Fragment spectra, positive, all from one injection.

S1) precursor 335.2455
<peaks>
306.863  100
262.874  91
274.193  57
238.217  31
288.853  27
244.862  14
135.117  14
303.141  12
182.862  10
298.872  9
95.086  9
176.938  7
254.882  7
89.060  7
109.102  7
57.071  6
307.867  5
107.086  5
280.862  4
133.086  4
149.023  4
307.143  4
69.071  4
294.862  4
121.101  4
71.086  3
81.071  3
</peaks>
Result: Low-mass fragments fit 135.117 C10H15+, 109.102 C8H13+, 95.086 C7H11+, 89.060 C4H9O2+. No confident formula. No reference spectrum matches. Observed at 3588 s.

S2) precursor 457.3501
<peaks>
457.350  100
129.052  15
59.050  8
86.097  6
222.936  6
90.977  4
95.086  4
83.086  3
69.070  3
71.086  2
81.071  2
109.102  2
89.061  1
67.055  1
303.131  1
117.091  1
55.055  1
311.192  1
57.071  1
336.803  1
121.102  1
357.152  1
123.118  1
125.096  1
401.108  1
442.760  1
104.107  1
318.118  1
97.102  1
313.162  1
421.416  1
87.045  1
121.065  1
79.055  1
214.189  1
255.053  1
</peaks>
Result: Low-mass fragments fit 125.096 C8H13O+, 123.118 C9H15+, 121.102 C9H13+, 117.091 C6H13O2+, 109.102 C8H13+, 104.107 C5H14NO+, 95.086 C7H11+, 87.045 C4H7O2+, 86.097 C5H12N+, 83.086 C6H11+, 81.071 C6H9+, 71.086 C5H11+, 69.070 C5H9+, 67.055 C5H7+. Commonly read as 86.097 (leucine or isoleucine immonium), though other structures fit. No confident formula. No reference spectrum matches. Observed at 3589 s.

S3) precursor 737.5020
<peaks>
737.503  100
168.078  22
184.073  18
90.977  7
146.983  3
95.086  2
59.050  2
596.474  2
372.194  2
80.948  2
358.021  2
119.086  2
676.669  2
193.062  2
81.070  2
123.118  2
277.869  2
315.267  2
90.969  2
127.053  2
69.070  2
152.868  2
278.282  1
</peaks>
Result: Low-mass fragments fit 119.086 C9H11+, 95.086 C7H11+, 81.070 C6H9+, 69.070 C5H9+. No confident formula. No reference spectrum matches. Observed at 3591 s.

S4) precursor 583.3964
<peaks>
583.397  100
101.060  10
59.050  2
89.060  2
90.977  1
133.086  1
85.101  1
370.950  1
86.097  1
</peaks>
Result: Low-mass fragments fit 133.086 C6H13O3+, 101.060 C5H9O2+, 89.060 C4H9O2+, 86.097 C5H12N+, 85.101 C6H13+, 59.050 C3H7O+. Commonly read as 89.060 (polyethylene glycol unit), though other structures fit. Candidate ion formulas, none certain: C31H55N2O8+, score 0.15; C34H56NaO6+, score 0.09. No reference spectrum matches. Observed at 3595 s.

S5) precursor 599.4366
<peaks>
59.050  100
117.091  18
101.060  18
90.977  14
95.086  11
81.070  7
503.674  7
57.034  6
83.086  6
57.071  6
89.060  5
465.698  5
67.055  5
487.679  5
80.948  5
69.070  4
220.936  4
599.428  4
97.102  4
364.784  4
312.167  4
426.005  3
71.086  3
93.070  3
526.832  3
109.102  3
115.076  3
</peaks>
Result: Tentatively CC(O)COC(C)COC(C)COC(C)COC(C)COCC(C)OCC(C)OCC(C)OCC(C)OCC(C)O or a related isomer (C30H62O11, [M+H]+). Observed at 3598 s.
Chance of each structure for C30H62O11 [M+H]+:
PPG (10), CC(O)COC(C)COC(C)COC(C)COC(C)COC(C)COC(C)COC(C)COC(C)COC(C)CO 30%
CC(O)COC(C)COC(C)COC(C)COC(C)COCC(C)OCC(C)OCC(C)OCC(C)OCC(C)O 13%
other 57%
Peak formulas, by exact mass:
57.034 = C3H5O+
57.071 = C4H9+
59.050 = C3H7O+
67.055 = C5H7+
81.070 = C6H9+
83.086 = C6H11+
89.060 = C4H9O2+
95.086 = C7H11+
101.060 = C5H9O2+
117.091 = C6H13O2+

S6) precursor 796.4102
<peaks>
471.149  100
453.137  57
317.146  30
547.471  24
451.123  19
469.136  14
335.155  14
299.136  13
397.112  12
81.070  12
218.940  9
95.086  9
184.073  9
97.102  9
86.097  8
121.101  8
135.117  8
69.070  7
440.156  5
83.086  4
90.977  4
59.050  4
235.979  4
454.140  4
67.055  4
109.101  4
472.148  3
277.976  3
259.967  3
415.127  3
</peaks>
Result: Low-mass fragments fit 135.117 C10H15+, 121.101 C9H13+, 97.102 C7H13+, 95.086 C7H11+, 86.097 C5H12N+, 81.070 C6H9+, 69.070 C5H9+. No confident formula. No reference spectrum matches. Observed at 3602 s.

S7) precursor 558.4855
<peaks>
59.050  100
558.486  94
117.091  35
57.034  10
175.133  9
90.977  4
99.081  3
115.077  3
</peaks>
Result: Likely the lipid Cer 34:2;O2 (C34H65NO3, [M+Na]+). This ion alone may not settle the call. Observed at 3602 s.
Peak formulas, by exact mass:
57.034 = C3H5O+
59.050 = C3H7O+
117.091 = C6H13O2+
175.133 = C9H19O3+
558.486 = C34H65NNaO3+ (precursor)

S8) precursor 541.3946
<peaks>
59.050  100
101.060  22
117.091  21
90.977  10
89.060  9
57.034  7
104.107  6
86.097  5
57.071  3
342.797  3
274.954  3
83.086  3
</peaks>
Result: Likely PPG (9), CC(O)COC(C)COC(C)COC(C)COC(C)COC(C)COC(C)COC(C)COC(C)CO (C27H56O10, [M+H]+). Observed at 3609 s.
Chance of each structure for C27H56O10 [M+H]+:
PPG (9), CC(O)COC(C)COC(C)COC(C)COC(C)COC(C)COC(C)COC(C)COC(C)CO 71%
other 29%
Peak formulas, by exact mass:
57.034 = C3H5O+
59.050 = C3H7O+
89.060 = C4H9O2+ (*COC(C)CO)
101.060 = C5H9O2+
117.091 = C6H13O2+

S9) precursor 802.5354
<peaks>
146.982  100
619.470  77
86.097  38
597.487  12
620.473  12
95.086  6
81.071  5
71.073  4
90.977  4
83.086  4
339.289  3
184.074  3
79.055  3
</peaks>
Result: Best ion formula, uncertain: C44H78NNaO8P+. Observed at 3610 s.
Peak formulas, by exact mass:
81.071 = C6H9+
86.097 = C5H12N+
95.086 = C7H11+
146.982 = C2H5NaO4P+

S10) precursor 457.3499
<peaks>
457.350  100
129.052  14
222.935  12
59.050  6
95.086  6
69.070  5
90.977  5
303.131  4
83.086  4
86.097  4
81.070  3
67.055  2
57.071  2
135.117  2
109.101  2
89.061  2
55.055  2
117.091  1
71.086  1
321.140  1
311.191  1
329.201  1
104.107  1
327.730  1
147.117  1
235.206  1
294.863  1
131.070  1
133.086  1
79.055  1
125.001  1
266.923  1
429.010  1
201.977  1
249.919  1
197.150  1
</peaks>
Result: Low-mass fragments fit 147.117 C11H15+, 135.117 C10H15+, 117.091 C6H13O2+, 109.101 C8H13+, 104.107 C5H14NO+, 95.086 C7H11+, 83.086 C6H11+, 81.070 C6H9+, 79.055 C6H7+, 71.086 C5H11+, 69.070 C5H9+, 67.055 C5H7+, 57.071 C4H9+. No confident formula. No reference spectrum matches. Observed at 3612 s.

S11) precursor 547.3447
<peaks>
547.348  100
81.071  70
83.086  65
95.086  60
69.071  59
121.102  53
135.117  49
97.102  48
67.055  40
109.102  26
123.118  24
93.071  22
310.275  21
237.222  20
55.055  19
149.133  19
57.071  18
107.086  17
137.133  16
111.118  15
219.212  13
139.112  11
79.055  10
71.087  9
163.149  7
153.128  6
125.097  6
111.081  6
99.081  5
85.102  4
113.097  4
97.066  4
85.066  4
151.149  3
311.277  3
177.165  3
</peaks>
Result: Low-mass fragments fit 163.149 C12H19+, 153.128 C10H17O+, 149.133 C11H17+, 139.112 C9H15O+, 137.133 C10H17+, 135.117 C10H15+, 125.097 C8H13O+, 123.118 C9H15+, 121.102 C9H13+, 111.118 C8H15+, 111.081 C7H11O+, 107.086 C8H11+. No confident formula. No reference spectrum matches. Observed at 3614 s.

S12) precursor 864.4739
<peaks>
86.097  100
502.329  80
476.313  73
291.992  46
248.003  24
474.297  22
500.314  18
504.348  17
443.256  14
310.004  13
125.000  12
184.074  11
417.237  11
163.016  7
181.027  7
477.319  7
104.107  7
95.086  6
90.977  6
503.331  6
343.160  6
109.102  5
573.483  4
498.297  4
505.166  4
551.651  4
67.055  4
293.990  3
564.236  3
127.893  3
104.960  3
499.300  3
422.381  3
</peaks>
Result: Low-mass fragments fit 109.102 C8H13+, 104.107 C5H14NO+, 95.086 C7H11+, 86.097 C5H12N+. No confident formula. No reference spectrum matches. Observed at 3617 s.

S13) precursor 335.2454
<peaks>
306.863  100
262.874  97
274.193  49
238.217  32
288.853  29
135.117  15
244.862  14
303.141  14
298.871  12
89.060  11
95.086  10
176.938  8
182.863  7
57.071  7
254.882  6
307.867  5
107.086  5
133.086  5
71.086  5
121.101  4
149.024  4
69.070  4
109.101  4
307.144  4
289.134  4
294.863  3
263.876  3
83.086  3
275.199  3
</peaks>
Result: Low-mass fragments fit 135.117 C10H15+, 133.086 C6H13O3+, 107.086 C8H11+, 95.086 C7H11+, 89.060 C4H9O2+. No confident formula. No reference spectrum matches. Observed at 3621 s.

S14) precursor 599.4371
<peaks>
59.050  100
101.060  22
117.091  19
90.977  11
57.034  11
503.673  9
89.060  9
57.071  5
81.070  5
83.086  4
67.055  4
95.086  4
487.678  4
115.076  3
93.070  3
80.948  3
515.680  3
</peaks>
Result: Tentatively CC(O)COC(C)COC(C)COC(C)COC(C)COCC(C)OCC(C)OCC(C)OCC(C)OCC(C)O or a related isomer (C30H62O11, [M+H]+). Likely class: Organooxygen compounds. Observed at 3621 s.
Chance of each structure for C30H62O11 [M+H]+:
PPG (10), CC(O)COC(C)COC(C)COC(C)COC(C)COC(C)COC(C)COC(C)COC(C)COC(C)CO 30%
CC(O)COC(C)COC(C)COC(C)COC(C)COCC(C)OCC(C)OCC(C)OCC(C)OCC(C)O 13%
other 57%
Peak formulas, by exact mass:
57.034 = C3H5O+
57.071 = C4H9+
59.050 = C3H7O+
81.070 = C6H9+
83.086 = C6H11+
89.060 = C4H9O2+
101.060 = C5H9O2+
117.091 = C6H13O2+

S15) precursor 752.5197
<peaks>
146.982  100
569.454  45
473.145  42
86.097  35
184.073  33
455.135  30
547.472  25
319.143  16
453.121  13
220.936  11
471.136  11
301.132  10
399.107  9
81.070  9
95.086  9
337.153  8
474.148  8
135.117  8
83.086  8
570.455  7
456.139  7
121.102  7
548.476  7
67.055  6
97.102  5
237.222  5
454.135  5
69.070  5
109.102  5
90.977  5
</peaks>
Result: Likely formula C40H76NO8P ([M+Na]+, ion C40H76NNaO8P+). Likely class: Glycerophospholipids. Observed at 3623 s.
Peak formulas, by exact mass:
67.055 = C5H7+
69.070 = C5H9+
81.070 = C6H9+
83.086 = C6H11+
86.097 = C5H12N+
95.086 = C7H11+
97.102 = C7H13+
109.102 = C8H13+
121.102 = C9H13+
135.117 = C10H15+
146.982 = C2H5NaO4P+
237.222 = C16H29O+
319.143 = C16H25NaO3P+

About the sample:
Source: Bathymodiolus brooksi
Instrument: Q Exactive
Preparation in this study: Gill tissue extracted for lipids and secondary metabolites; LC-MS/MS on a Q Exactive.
Run details: material: gill tissue
Title: Bathymodiolus comp
Tags: metabolomics
